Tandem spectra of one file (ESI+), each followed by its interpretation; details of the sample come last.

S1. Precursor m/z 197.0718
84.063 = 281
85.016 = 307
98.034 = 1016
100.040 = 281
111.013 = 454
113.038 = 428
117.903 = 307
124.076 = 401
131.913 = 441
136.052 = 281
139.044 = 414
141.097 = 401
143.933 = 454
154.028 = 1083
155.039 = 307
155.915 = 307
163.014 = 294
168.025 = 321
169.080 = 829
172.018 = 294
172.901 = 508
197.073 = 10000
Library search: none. No confident formula. Low-mass fragments fit 113.038 C9H5+. Retention 5.9 min.

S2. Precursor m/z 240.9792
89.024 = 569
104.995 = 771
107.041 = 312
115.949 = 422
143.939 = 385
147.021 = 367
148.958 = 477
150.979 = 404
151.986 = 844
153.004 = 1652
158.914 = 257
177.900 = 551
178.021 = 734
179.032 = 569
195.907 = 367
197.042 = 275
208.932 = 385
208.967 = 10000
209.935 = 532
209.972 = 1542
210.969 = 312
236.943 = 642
Likely inorganic or metal-containing ion. This scan alone may not settle the call. Estimated probability 0.74. Retention 3.7 min.

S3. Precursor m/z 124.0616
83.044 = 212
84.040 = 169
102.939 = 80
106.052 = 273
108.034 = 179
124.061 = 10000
Tentative composition C3H10NO4+. This scan alone may not settle the call. Retention 7.1 min.

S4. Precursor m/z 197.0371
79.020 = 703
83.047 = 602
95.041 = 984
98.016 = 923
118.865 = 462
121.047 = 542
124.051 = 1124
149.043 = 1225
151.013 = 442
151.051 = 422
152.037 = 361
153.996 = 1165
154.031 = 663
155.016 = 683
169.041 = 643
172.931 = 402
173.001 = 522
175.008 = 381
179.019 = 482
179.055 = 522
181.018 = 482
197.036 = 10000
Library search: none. No confident formula. Losses from the precursor: CO to 169.041, HNCO to 154.031. Retention 3.2 min.

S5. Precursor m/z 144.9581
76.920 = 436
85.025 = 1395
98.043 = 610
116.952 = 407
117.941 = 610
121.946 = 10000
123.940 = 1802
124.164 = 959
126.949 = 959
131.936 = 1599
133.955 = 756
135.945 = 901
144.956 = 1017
Likely inorganic or metal-containing ion. Estimated probability 0.80. Retention 7.7 min.

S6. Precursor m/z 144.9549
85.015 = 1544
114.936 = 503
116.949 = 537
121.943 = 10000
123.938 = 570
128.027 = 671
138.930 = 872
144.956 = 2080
Likely inorganic or metal-containing ion. This scan alone may not settle the call. Estimated probability 0.76. Retention 7.3 min.

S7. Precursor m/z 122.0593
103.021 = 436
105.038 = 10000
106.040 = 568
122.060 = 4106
Ion formula C7H8NO+; adduct and structure open. Some main peaks are unassigned, so the spectrum may be mixed. Retention 5.7 min.

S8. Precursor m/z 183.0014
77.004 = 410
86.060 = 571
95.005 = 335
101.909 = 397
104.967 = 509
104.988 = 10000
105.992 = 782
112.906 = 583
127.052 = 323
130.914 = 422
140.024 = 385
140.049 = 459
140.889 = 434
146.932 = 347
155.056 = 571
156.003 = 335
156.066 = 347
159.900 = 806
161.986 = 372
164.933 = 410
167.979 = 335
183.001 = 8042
Likely inorganic or metal-containing ion. This scan alone may not settle the call. Estimated probability 0.78. Retention 3.9 min.

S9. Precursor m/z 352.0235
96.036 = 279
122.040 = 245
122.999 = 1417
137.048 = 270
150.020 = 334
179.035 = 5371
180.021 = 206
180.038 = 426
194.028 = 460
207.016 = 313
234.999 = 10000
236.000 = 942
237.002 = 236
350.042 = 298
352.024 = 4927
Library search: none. Candidate ion formulas, none certain: C13H10N3O7S+ 0.41. Retention 3.2 min.

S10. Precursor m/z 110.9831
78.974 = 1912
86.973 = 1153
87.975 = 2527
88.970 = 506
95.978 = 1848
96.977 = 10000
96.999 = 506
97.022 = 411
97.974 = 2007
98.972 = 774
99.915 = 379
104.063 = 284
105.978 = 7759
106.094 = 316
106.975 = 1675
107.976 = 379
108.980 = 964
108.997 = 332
Likely inorganic or metal-containing ion. Estimated probability 0.80. Retention 5.3 min.

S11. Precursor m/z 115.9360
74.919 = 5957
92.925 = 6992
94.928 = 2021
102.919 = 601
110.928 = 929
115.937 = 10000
Likely inorganic or metal-containing ion. This scan alone may not settle the call. Estimated probability 0.78. Retention 6.5 min.

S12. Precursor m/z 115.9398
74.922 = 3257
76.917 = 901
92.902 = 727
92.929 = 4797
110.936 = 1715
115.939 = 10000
Likely inorganic or metal-containing ion. Estimated probability 0.80. Retention 7.0 min.

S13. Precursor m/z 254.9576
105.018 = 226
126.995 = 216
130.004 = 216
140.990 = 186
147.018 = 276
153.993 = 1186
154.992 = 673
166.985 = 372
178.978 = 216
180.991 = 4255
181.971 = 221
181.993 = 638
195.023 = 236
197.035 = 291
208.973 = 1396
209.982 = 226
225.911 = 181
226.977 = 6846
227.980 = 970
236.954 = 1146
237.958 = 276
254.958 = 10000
Likely inorganic or metal-containing ion. Estimated probability 0.80. Retention 3.2 min.

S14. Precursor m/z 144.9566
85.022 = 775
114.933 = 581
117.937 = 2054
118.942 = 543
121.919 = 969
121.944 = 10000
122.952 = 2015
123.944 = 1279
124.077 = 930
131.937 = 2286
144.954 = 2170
Likely inorganic or metal-containing ion. Estimated probability 0.80. Retention 7.5 min.

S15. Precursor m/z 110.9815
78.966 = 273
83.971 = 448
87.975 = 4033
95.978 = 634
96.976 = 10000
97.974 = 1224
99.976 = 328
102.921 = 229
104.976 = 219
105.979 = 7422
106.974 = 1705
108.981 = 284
Likely inorganic or metal-containing ion. Estimated probability 0.80. Retention 5.2 min.

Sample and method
Organism listed for the study: Escherichia coli
Instrument: maXis 4G
Extract: solid-phase extraction, methanol eluate
Material: culture supernatant
Medium: tryptic soy broth
Data set: AMG Bloom Attack
Repository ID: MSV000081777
